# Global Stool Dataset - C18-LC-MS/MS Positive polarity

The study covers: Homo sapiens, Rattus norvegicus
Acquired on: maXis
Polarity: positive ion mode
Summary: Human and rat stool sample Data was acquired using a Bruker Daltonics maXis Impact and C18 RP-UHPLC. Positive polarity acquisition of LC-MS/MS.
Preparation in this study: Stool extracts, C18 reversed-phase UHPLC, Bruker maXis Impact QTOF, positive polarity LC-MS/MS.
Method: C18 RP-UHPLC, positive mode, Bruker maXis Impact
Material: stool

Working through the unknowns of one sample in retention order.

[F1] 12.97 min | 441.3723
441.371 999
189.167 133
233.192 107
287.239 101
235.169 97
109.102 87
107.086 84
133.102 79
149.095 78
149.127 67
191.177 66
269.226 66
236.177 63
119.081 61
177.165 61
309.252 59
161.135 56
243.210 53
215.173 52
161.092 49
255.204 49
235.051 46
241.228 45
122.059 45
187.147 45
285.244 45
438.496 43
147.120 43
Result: Ion formula C30H49O2+; adduct and structure open.

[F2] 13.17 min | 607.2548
309.123 999 C18H17N2O3+
277.128 258 C13H17N4O3+
321.119 248 C14H17N4O5+
310.121 167 C22H16NO+
322.128 156 C16H20NO6+
264.117 127 C9H18N3O6+
337.113 109 C14H17N4O6+
359.097 108 C16H15N4O6+
299.140 107 C22H19O+
278.128 95 C17H16N3O+
604.494 90
533.212 88 C32H29N4O4+ (C3H6O2 lost)
415.270 87
295.134 85
323.136 85 C19H19N2O3+
605.299 77
116.073 75
547.271 74
605.233 74
99.121 71
220.143 70 C12H18N3O+
319.105 70 C19H15N2O3+
319.082 69 C17H11N4O3+
337.148 69 C15H21N4O5+
161.125 68
192.153 68
216.981 68
355.243 68
Result: Best ion formula, uncertain: C35H35N4O6+.

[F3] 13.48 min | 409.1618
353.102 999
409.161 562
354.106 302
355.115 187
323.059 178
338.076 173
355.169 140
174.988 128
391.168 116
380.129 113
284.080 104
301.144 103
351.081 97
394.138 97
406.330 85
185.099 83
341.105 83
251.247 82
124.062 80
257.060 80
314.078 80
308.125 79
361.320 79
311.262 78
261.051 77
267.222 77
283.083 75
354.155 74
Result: Best ion formula, uncertain: C22H26NaO6+.
